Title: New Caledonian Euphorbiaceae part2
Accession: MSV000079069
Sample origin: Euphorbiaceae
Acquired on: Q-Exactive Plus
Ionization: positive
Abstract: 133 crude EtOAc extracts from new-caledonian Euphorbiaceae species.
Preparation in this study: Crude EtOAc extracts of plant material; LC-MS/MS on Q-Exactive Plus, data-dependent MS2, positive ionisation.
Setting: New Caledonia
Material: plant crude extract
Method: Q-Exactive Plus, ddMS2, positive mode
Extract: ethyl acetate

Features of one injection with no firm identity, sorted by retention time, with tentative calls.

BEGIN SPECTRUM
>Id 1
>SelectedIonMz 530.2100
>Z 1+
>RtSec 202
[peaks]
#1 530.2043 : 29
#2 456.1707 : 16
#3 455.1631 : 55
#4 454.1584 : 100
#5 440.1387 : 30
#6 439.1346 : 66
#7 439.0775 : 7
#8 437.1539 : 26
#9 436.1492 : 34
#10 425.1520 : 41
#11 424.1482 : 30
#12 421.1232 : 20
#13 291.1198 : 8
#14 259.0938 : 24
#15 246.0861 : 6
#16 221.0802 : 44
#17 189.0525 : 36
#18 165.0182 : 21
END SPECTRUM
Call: No confident formula. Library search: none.

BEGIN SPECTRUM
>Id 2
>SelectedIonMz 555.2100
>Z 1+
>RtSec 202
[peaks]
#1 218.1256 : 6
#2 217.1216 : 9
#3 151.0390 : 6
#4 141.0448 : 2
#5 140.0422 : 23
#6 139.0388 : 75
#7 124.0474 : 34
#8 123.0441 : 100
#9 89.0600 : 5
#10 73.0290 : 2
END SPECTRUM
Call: Low-mass fragments fit 139.0388 C7H7O3+, 123.0441 C7H7O2+. No confident formula. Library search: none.

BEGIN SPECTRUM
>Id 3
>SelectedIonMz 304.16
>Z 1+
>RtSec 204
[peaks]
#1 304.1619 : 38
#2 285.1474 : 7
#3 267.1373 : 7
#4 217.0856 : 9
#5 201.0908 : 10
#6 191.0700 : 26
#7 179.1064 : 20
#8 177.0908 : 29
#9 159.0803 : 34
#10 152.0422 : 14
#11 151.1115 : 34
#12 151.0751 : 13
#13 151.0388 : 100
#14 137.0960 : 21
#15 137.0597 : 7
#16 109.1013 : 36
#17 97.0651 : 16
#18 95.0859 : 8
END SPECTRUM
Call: Low-mass fragments fit 97.0651 C6H9O+, 95.0859 C7H11+. No confident formula. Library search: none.

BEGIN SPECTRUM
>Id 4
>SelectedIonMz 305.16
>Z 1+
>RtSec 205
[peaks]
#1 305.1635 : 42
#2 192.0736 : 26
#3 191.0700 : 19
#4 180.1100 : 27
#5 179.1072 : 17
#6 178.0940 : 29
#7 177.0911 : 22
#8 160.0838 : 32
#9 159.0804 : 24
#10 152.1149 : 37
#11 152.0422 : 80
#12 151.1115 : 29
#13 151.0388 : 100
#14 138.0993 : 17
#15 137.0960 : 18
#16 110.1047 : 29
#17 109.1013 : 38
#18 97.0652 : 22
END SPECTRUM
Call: Low-mass fragments fit 137.0960 C9H13O+, 109.1013 C8H13+, 97.0652 C6H9O+. No confident formula. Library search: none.

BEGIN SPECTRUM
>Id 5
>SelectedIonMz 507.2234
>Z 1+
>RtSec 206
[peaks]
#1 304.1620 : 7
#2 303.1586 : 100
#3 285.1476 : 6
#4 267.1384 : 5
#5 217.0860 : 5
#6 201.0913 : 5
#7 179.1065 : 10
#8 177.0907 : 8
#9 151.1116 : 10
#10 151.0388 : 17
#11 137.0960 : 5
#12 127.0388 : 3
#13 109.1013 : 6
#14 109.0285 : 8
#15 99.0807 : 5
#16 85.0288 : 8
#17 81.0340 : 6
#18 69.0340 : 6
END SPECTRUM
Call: Low-mass fragments fit 151.1116 C10H15O+, 137.0960 C9H13O+, 109.1013 C8H13+, 109.0285 C6H5O2+, 85.0288 C4H5O2+, 81.0340 C5H5O+, 69.0340 C4H5O+. No confident formula. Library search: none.

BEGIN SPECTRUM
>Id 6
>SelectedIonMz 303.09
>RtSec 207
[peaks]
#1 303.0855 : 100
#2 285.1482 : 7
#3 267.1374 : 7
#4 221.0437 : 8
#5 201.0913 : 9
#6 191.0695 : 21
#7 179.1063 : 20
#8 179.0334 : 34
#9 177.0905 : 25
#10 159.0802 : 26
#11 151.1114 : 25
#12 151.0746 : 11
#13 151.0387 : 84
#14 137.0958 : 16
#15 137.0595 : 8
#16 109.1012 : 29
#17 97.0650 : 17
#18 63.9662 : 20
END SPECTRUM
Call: Low-mass fragments fit 109.1012 C8H13+, 97.0650 C6H9O+. No confident formula. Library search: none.

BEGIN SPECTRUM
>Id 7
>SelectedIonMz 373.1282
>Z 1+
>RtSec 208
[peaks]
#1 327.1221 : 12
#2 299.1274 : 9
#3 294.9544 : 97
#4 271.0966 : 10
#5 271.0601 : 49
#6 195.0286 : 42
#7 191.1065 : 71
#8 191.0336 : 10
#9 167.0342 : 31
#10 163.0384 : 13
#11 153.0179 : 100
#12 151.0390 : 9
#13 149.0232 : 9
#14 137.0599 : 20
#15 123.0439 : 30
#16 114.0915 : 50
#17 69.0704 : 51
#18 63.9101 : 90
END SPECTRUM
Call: Low-mass fragments fit 123.0439 C7H7O2+, 114.0915 C6H12NO+, 69.0704 C5H9+. No confident formula. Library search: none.

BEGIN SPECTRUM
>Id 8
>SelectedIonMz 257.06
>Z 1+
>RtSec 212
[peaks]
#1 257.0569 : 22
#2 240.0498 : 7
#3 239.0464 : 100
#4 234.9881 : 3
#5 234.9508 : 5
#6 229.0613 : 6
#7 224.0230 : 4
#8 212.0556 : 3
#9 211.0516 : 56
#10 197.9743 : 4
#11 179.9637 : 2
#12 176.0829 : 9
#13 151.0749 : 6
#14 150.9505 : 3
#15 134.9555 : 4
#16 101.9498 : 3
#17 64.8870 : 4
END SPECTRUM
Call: Likely metal adduct ion. (p = 0.58)
